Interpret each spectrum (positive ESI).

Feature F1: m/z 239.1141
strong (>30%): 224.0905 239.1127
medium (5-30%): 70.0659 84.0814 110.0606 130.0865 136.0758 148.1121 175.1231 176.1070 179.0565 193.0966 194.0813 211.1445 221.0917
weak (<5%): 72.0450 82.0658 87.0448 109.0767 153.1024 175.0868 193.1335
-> Candidate ion formulas, none certain: C10H15N4O3+ (66% of fragment height). The first would be C10H14N4O3 as [M+H]+. Assuming C10H15N4O3+: fragment formulas: 179.0565 C7H7N4O2+, 153.1024 C8H13N2O+, 136.0758 C8H10NO+, 130.0865 C6H12NO2+, 110.0606 C6H8NO+, 109.0767 C6H9N2+, 87.0448 C4H7O2+, 84.0814 C5H10N+, 82.0658 C5H8N+, 72.0450 C3H6NO+, 70.0659 C4H8N+. tR 24 s.

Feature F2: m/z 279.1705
strong (>30%): 84.0814 [C5H10N+] 130.0865 [C6H12NO2+] 279.1708 [C15H23N2O3+ (precursor)]
medium (5-30%): 70.0659 [C4H8N+] 80.0502 [C5H6N+] 84.0450 [C4H6NO+] 86.0970 [C5H12N+] 104.0534 133.0319 150.0584
weak (<5%): 56.0503 [C3H6N+] 72.0815 [C4H10N+] 85.0654 [C5H9O+] 88.0764 [C4H10NO+] 94.0657 [C6H8N+] 108.0810 [C7H10N+] 129.1022 [C6H13N2O+] 200.1283 [C10H18NO3+] 209.1284 [C11H17N2O2+] 233.0856 261.0841 261.1241
-> Best ion formula, uncertain: C15H23N2O3+. tR 30 s.

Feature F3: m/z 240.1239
strong (>30%): 240.1236 [C12H18NO4+ (precursor)]
medium (5-30%): 70.0659 [C4H8N+] 84.0814 [C5H10N+] 110.0605 [C6H8NO+] 114.0663 126.0663 129.1026 130.0866 [C6H12NO2+] 150.0552 [C8H8NO2+] 176.0829 [C11H12O2+•] 194.0805
weak (<5%): 84.9604 85.0847 95.0610 110.0717 120.0815 [C8H10N+] 123.0680 [C7H9NO+•] 150.0913 [C9H12NO+] 178.0976 195.1496 222.0742 222.1137 [C12H16NO3+]
-> Best ion formula, uncertain: C12H18NO4+. A better scan would help confirm this. tR 20 s.

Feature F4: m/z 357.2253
strong (>30%): 312.2030 [C14H26N5O3+] 357.2244 [C15H29N6O4+ (precursor)]
medium (5-30%): 70.0659 [C4H8N+] 84.0815 [C5H10N+] 110.0717 [C5H8N3+] 130.0865 [C6H12NO2+] 197.1399 [C9H17N4O+] 242.1621 [C10H20N5O2+] 294.1924 [C14H24N5O2+]
weak (<5%): 72.0816 [C4H10N+] 86.0970 [C5H12N+] 98.0719 [C4H8N3+] 113.0823 [C4H9N4+] 116.0710 [C5H10NO2+] 128.0710 [C6H10NO2+] 129.1025 [C6H13N2O+] 156.0773 [C6H10N3O2+] 249.1708 [C13H21N4O+] 267.1823 [C13H23N4O2+] 312.1390 339.1604 339.2131 [C15H27N6O3+]
-> C15H29N6O4+; most likely C15H28N6O4 as [M+H]+. No structure assigned. tR 22 s.
Ranked candidates for C15H28N6O4 [M+H]+: CC1NC(=NCCCC(N)C(=O)O)NC1=NCCCCC(N)C(=O)O (0.45); not listed (0.55)

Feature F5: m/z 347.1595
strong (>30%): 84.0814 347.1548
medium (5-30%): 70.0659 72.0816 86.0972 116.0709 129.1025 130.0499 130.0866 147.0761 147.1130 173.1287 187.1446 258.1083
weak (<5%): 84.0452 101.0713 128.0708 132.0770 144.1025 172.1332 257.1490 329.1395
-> Small ions: 147.1130 C6H15N2O2+, 147.0761 C5H11N2O3+, 144.1025 C7H14NO2+, 130.0866 C6H12NO2+, 130.0499 C5H8NO3+, 129.1025 C6H13N2O+, 128.0708 C6H10NO2+, 116.0709 C5H10NO2+, 101.0713 C4H9N2O+, 86.0972 C5H12N+, 84.0814 C5H10N+, 84.0452 C4H6NO+, 72.0816 C4H10N+, 70.0659 C4H8N+. Possible markers: 86.0972 (leucine or isoleucine immonium), 84.0814 (lysine or pipecolate immonium), 70.0659 (proline immonium). Candidate ion formulas, none certain: C18H23N2O5+ (89% of fragment height). tR 23 s.

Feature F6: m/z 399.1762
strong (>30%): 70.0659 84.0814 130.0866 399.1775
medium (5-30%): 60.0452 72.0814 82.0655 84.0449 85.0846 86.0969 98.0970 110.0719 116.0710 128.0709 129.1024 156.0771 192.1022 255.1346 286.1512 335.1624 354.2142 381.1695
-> Candidate ion formulas, none certain: C18H27N2O8+ (81% of fragment height). The first would be C18H26N2O8 as [M+H]+. Assuming C18H27N2O8+: fragment formulas: 335.1624 C17H23N2O5+, 255.1346 C12H19N2O4+, 192.1022 C11H14NO2+, 130.0866 C6H12NO2+, 129.1024 C6H13N2O+, 128.0709 C6H10NO2+, 116.0710 C5H10NO2+, 98.0970 C6H12N+, 86.0969 C5H12N+, 84.0814 C5H10N+, 84.0449 C4H6NO+, 82.0655 C5H8N+, 72.0814 C4H10N+, 70.0659 C4H8N+, 60.0452 C2H6NO+. tR 29 s.

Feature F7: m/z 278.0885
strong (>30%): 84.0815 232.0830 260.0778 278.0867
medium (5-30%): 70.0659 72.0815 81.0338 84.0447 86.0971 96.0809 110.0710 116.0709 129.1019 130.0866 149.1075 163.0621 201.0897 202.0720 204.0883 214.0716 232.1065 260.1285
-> Neutral losses: H2O to 260.0778, CH2O2 to 232.0830, C2H2O3 to 204.0883. Candidate ion formulas, none certain: C11H12N5O4+ (83% of fragment height); C10H16NO8+ (72% of fragment height). The first would be C11H11N5O4 as [M+H]+. Assuming C11H12N5O4+: assigned ions: 260.0778 C11H10N5O3+, 232.0830 C10H10N5O2+, 204.0883 C9H10N5O+, 202.0720 C9H8N5O+, 163.0621 C7H7N4O+, 110.0710 C5H8N3+, 84.0447 C4H6NO+, 81.0338 C5H5O+, 70.0659 C4H8N+. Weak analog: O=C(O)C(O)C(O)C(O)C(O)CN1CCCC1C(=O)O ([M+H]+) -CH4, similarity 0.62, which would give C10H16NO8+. tR 28 s.

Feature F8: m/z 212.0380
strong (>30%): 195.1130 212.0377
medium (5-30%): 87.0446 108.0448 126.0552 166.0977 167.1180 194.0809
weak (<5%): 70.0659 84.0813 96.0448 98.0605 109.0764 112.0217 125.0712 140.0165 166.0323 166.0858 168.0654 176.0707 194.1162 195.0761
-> Best ion formula, uncertain: C9H10NO3S+. Another ion of the same compound would help confirm this. tR 23 s.

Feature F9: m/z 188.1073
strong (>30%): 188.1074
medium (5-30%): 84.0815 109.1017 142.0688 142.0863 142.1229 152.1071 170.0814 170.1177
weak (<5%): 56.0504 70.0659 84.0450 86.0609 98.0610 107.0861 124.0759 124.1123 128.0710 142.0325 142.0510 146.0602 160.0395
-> Best ion formula, uncertain: C12H14NO+. This spectrum alone may not be enough to confirm it. tR 29 s.

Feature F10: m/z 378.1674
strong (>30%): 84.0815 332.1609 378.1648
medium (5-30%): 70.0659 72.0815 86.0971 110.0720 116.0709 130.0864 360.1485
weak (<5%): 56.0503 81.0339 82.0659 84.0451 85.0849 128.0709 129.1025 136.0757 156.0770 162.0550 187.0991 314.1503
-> Small ions: 116.0709 C5H10NO2+, 86.0971 C5H12N+, 84.0815 C5H10N+, 72.0815 C4H10N+, 70.0659 C4H8N+. Possible markers: 84.0815 (lysine or pipecolate immonium). Candidate ion formulas, none certain: C18H24N3O6+ (93% of fragment height). tR 29 s.

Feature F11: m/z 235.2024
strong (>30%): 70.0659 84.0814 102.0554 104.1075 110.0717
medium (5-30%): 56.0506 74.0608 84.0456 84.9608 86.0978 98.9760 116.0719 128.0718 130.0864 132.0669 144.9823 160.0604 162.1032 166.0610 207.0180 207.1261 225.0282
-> Small ions: 104.1075 C5H14NO+, 74.0608 C3H8NO+. Possible markers: 104.1075 (choline). tR 20 s.

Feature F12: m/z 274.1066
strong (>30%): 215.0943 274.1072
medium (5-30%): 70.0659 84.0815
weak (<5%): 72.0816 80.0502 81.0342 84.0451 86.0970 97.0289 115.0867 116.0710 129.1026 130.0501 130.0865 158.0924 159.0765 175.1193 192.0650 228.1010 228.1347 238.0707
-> Neutral losses: CH2O2 to 228.1010. Candidate ion formulas, none certain: C15H16NO4+ (68% of fragment height). The first would be C15H15NO4 as [M+H]+. Assuming C15H16NO4+: fragments: 192.0650 C10H10NO3+, 130.0501 C5H8NO3+, 116.0710 C5H10NO2+, 97.0289 C5H5O2+, 84.0815 C5H10N+, 84.0451 C4H6NO+, 81.0342 C5H5O+, 80.0502 C5H6N+, 72.0816 C4H10N+, 70.0659 C4H8N+. tR 23 s.

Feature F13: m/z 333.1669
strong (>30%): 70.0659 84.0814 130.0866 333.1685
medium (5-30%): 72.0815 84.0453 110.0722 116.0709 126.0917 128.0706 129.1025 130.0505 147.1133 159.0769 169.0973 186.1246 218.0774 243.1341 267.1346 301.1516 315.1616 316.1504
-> Neutral losses: C8H13NO5 to 130.0866. Small ions: 159.0769 C6H11N2O3+, 147.1133 C6H15N2O2+, 130.0866 C6H12NO2+, 130.0505 C5H8NO3+, 129.1025 C6H13N2O+, 126.0917 C7H12NO+, 116.0709 C5H10NO2+, 84.0814 C5H10N+, 84.0453 C4H6NO+, 72.0815 C4H10N+, 70.0659 C4H8N+. Possible markers: 84.0814 (lysine or pipecolate immonium), 70.0659 (proline immonium). Candidate ion formulas, none certain: C15H21N6O3+ (81% of fragment height). tR 21 s.

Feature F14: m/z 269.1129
strong (>30%): 84.0814 [C5H10N+] 110.0717 211.1079 [C10H15N2O3+] 269.1142 [C12H17N2O5+ (precursor)]
medium (5-30%): 56.0503 [C3H6N+] 70.0659 [C4H8N+] 82.0658 [C5H8N+] 84.0450 [C4H6NO+] 86.0969 [C5H12N+] 114.0554 [C5H8NO2+] 130.0865 [C6H12NO2+] 136.0760 [C8H10NO+] 140.0708 [C7H10NO2+] 142.0864 [C7H12NO2+] 156.0770 191.0816 [C10H11N2O2+] 197.0922 [C9H13N2O3+] 209.0918 [C10H13N2O3+] 223.1083 [C11H15N2O3+] 223.1580 233.0918 [C12H13N2O3+] 251.1035 [C12H15N2O4+]
-> Best ion formula, uncertain: C12H17N2O5+. This spectrum alone may not be enough to confirm it. tR 25 s.
Ranked candidates for C12H16N2O5 [M+H]+: Ser-Tyr, NC(CO)C(=O)NC(Cc1ccc(O)cc1)C(=O)O (0.30); not listed (0.70)

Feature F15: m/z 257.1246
strong (>30%): 257.1250 [C10H17N4O4+ (precursor)]
medium (5-30%): 70.0659 [C4H8N+] 84.0814 [C5H10N+] 197.1040 [C8H13N4O2+]
weak (<5%): 72.0815 [C4H10N+] 82.0659 [C5H8N+] 84.0452 [C4H6NO+] 86.0971 [C5H12N+] 89.0426 110.0715 [C5H8N3+] 112.0760 [C6H10NO+] 112.0875 [C5H10N3+] 124.0874 [C6H10N3+] 128.0710 [C6H10NO2+] 130.0865 [C6H12NO2+] 143.0819 [C6H11N2O2+] 168.0772 [C7H10N3O2+] 211.1227 211.1430 222.0764 239.1125 239.1401
-> Best ion formula, uncertain: C10H17N4O4+. tR 28 s.

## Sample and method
Sample origin: Homo sapiens
Instrument: Q Exactive
Time: visit T1
Extract: methanol-water (1:1)
Treatment: anti-inflammatory diet
Material: feces
Method: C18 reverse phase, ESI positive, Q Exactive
Clinical group: rheumatoid arthritis
Project: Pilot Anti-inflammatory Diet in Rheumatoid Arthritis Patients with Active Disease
